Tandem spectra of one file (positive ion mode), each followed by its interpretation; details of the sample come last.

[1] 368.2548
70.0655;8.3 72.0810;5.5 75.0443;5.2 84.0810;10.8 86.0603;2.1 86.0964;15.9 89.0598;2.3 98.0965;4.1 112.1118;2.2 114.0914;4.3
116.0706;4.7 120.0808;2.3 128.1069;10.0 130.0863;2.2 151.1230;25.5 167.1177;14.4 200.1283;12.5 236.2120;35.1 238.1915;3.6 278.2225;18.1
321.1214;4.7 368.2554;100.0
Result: Ion formula probably C19H34N3O4+. (p = 0.55). RT = 1.9 min.
Assigned peaks: m/z 70.0655 C4H8N+; m/z 72.0810 C4H10N+; m/z 75.0443 C3H7O2+; m/z 84.0810 C5H10N+; m/z 86.0603 C4H8NO+; m/z 86.0964 C5H12N+; m/z 98.0965 C6H12N+; m/z 112.1118 C7H14N+; m/z 114.0914 C6H12NO+; m/z 116.0706 C5H10NO2+; m/z 120.0808 C8H10N+; m/z 128.1069 C7H14NO+; m/z 130.0863 C6H12NO2+; m/z 151.1230 C9H15N2+; m/z 167.1177 C9H15N2O+; m/z 200.1283 C10H18NO3+; m/z 236.2120 C14H26N3+; m/z 238.1915 C13H24N3O+; m/z 278.2225 C16H28N3O+ (loss of C3H6O3); m/z 368.2554 C19H34N3O4+ precursor

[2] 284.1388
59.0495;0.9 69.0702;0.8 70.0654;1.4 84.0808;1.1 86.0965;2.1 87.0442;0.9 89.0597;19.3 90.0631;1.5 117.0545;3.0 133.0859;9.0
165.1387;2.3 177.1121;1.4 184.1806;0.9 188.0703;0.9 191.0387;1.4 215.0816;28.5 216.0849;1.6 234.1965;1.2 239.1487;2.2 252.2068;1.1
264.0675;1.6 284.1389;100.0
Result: Ion C16H18N3O2+, likely [M+H]+ of C16H17N3O2; structure open. (p = 0.77). RT = 1.9 min.
Assigned peaks: m/z 70.0654 C4H8N+; m/z 86.0965 C5H12N+; m/z 215.0816 C12H11N2O2+ (loss of C4H7N); m/z 284.1389 C16H18N3O2+ precursor

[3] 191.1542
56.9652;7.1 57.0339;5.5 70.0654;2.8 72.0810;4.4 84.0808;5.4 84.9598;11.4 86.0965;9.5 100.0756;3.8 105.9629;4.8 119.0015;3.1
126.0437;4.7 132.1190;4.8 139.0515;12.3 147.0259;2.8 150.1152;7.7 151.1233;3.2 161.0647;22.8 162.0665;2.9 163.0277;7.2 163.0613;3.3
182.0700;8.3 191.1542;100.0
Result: Fragments with one fitting formula: 151.1233 C9H15N2+, 86.0965 C5H12N+, 84.0808 C5H10N+, 72.0810 C4H10N+, 70.0654 C4H8N+. Often a marker: 86.0965 (leucine or isoleucine immonium), 84.0808 (lysine or pipecolate immonium); isomers are possible. RT = 1.9 min

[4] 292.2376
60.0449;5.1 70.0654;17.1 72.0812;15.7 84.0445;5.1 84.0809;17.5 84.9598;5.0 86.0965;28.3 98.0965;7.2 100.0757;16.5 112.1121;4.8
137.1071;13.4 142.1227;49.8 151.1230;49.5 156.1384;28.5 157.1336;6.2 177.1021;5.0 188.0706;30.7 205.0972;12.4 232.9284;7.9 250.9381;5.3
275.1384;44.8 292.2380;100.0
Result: Fragments with one fitting formula: 157.1336 C8H17N2O+, 156.1384 C9H18NO+, 151.1230 C9H15N2+, 142.1227 C8H16NO+, 137.1071 C8H13N2+, 112.1121 C7H14N+, 100.0757 C5H10NO+, 98.0965 C6H12N+, 86.0965 C5H12N+, 84.0809 C5H10N+, 84.0445 C4H6NO+, 72.0812 C4H10N+, 70.0654 C4H8N+, 60.0449 C2H6NO+. Often a marker: 86.0965 (leucine or isoleucine immonium), 84.0809 (lysine or pipecolate immonium), 70.0654 (proline immonium); isomers are possible. RT = 1.9 min

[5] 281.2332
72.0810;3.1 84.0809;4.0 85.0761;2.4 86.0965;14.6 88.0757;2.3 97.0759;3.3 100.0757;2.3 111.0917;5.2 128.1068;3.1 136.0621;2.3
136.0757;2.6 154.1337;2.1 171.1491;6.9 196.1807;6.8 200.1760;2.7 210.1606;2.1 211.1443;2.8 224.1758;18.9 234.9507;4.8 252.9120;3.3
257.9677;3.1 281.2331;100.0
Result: Fragments with one fitting formula: 171.1491 C9H19N2O+, 154.1337 C8H16N3+, 136.0757 C8H10NO+, 111.0917 C6H11N2+, 100.0757 C5H10NO+, 97.0759 C5H9N2+, 88.0757 C4H10NO+, 86.0965 C5H12N+, 85.0761 C4H9N2+, 84.0809 C5H10N+, 72.0810 C4H10N+. Often a marker: 86.0965 (leucine or isoleucine immonium), 84.0809 (lysine or pipecolate immonium); isomers are possible. Candidate ion formulas, none certain: C15H29N4O+, score 0.15. RT = 2.0 min

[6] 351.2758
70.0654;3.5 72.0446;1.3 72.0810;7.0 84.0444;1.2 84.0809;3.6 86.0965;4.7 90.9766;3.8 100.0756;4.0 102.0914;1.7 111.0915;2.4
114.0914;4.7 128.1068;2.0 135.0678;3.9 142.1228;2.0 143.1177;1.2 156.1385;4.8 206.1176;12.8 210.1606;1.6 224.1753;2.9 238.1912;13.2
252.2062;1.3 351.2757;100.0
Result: Fragments with one fitting formula: 156.1385 C9H18NO+, 142.1228 C8H16NO+, 114.0914 C6H12NO+, 111.0915 C6H11N2+, 102.0914 C5H12NO+, 100.0756 C5H10NO+, 86.0965 C5H12N+, 84.0809 C5H10N+, 84.0444 C4H6NO+, 72.0810 C4H10N+, 72.0446 C3H6NO+, 70.0654 C4H8N+. Often a marker: 86.0965 (leucine or isoleucine immonium), 84.0809 (lysine or pipecolate immonium), 70.0654 (proline immonium); isomers are possible. RT = 2.0 min

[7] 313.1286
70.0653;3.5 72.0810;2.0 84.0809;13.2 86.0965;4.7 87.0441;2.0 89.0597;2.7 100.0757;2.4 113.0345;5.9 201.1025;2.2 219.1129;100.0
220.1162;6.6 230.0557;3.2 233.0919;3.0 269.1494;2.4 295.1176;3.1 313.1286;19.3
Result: Candidate ion formulas, none certain: C16H17N4O3+, score 0.90. The first would be C16H16N4O3 as [M+H]+. Under C16H17N4O3+: fragments: 219.1129 C12H15N2O2+, 113.0345 C4H5N2O2+, 84.0809 C5H10N+. RT = 2.0 min

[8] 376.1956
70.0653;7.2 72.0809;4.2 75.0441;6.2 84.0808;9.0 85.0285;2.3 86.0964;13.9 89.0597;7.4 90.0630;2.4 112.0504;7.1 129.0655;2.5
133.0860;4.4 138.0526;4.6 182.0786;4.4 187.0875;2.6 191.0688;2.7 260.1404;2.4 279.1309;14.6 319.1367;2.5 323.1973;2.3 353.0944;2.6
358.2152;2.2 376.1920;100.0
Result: Fragments with one fitting formula: 129.0655 C5H9N2O2+, 112.0504 C4H6N3O+, 89.0597 C4H9O2+, 86.0964 C5H12N+, 85.0285 C4H5O2+, 84.0808 C5H10N+, 75.0441 C3H7O2+, 72.0809 C4H10N+, 70.0653 C4H8N+. Often a marker: 89.0597 (polyethylene glycol unit), 86.0964 (leucine or isoleucine immonium), 84.0808 (lysine or pipecolate immonium); isomers are possible. RT = 2.1 min

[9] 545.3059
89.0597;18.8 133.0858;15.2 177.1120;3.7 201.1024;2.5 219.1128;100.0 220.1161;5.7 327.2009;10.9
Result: Candidate ion formulas, none certain: C26H45N2O10+, score 0.62. Under C26H45N2O10+: fragment formulas: 327.2009 C14H31O8+, 219.1128 C12H15N2O2+, 89.0597 C4H9O2+. RT = 2.2 min

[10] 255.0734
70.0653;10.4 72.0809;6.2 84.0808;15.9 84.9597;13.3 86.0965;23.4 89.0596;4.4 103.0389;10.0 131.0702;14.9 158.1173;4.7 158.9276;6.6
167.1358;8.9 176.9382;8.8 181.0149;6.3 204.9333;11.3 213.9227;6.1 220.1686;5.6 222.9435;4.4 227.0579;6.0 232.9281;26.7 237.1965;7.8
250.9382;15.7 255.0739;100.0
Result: Fragments with one fitting formula: 131.0702 C6H11O3+, 103.0389 C4H7O3+, 89.0596 C4H9O2+, 86.0965 C5H12N+, 84.0808 C5H10N+, 72.0809 C4H10N+, 70.0653 C4H8N+. Often a marker: 89.0596 (polyethylene glycol unit), 86.0965 (leucine or isoleucine immonium), 84.0808 (lysine or pipecolate immonium); isomers are possible. RT = 2.3 min

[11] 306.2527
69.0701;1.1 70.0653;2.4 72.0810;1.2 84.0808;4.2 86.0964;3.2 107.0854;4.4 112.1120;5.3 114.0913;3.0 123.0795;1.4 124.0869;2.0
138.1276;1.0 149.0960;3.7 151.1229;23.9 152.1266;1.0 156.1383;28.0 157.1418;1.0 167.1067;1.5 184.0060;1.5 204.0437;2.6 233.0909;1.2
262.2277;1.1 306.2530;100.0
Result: Fragments with one fitting formula: 156.1383 C9H18NO+, 151.1229 C9H15N2+, 149.0960 C10H13O+, 114.0913 C6H12NO+, 112.1120 C7H14N+, 107.0854 C8H11+, 86.0964 C5H12N+, 84.0808 C5H10N+, 70.0653 C4H8N+. Often a marker: 84.0808 (lysine or pipecolate immonium); isomers are possible. Candidate ion formulas, none certain: C18H32N3O+, score 0.28. RT = 2.3 min

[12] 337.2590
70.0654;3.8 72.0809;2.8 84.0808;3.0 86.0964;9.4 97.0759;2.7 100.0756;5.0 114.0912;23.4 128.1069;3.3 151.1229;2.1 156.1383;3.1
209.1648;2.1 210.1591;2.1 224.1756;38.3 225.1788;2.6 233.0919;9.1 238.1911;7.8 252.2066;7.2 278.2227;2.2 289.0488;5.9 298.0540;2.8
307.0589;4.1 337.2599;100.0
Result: Ion C18H33N4O2+, likely [M+H]+ of C18H32N4O2; structure open. (p = 0.78). RT = 2.3 min.
Assigned peaks: m/z 70.0654 C4H8N+; m/z 72.0809 C4H10N+; m/z 84.0808 C5H10N+; m/z 86.0964 C5H12N+; m/z 97.0759 C5H9N2+; m/z 100.0756 C5H10NO+; m/z 114.0912 C6H12NO+; m/z 128.1069 C7H14NO+; m/z 151.1229 C9H15N2+; m/z 156.1383 C9H18NO+; m/z 209.1648 C12H21N2O+; m/z 210.1591 C11H20N3O+; m/z 224.1756 C12H22N3O+; m/z 238.1911 C13H24N3O+ (loss of C5H9NO); m/z 252.2066 C14H26N3O+ (loss of C4H7NO); m/z 278.2227 C16H28N3O+ (loss of C2H5NO); m/z 337.2599 C18H33N4O2+ precursor

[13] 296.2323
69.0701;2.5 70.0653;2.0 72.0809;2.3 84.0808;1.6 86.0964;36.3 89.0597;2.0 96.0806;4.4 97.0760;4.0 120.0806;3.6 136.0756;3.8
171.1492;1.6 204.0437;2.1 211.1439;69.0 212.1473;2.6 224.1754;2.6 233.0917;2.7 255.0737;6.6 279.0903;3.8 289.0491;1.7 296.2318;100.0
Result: Fragments with one fitting formula: 136.0756 C8H10NO+, 120.0806 C8H10N+, 97.0760 C5H9N2+, 96.0806 C6H10N+, 86.0964 C5H12N+. Often a marker: 86.0964 (leucine or isoleucine immonium); isomers are possible. Candidate ion formulas, none certain: C16H30N3O2+, score 0.21. RT = 2.3 min

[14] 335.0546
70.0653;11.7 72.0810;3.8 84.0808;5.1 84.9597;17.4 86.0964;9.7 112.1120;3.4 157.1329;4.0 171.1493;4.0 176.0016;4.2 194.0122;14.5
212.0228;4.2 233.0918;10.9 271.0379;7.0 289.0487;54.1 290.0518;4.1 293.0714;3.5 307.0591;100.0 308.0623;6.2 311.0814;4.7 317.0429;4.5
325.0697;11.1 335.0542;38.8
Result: Precursor loses CO to 307.0591, CH2O2 to 289.0487. Fragments with one fitting formula: 86.0964 C5H12N+, 84.0808 C5H10N+, 70.0653 C4H8N+. Candidate ion formulas, none certain: C11H15N2O8S+, score 0.29. RT = 2.3 min

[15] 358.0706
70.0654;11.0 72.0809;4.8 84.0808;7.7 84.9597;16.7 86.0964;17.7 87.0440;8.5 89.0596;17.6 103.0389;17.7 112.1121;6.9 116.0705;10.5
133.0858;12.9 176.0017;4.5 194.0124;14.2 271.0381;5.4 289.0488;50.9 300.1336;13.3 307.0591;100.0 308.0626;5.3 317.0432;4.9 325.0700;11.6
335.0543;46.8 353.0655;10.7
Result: Fragments with one fitting formula: 116.0705 C5H10NO2+, 112.1121 C7H14N+, 103.0389 C4H7O3+, 89.0596 C4H9O2+, 87.0440 C4H7O2+, 86.0964 C5H12N+, 84.0808 C5H10N+, 70.0654 C4H8N+. Often a marker: 89.0596 (polyethylene glycol unit), 86.0964 (leucine or isoleucine immonium); isomers are possible. RT = 2.3 min

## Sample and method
Organism: Homo sapiens
Acquired on: Q Exactive
Study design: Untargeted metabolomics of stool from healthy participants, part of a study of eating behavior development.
Run details: extract: ethanol-water (9:1); clinical group: healthy; material: stool; method: C18 RP-UHPLC, Q Exactive, positive mode
Title: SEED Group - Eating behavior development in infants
Tags: Metabolomics
Repository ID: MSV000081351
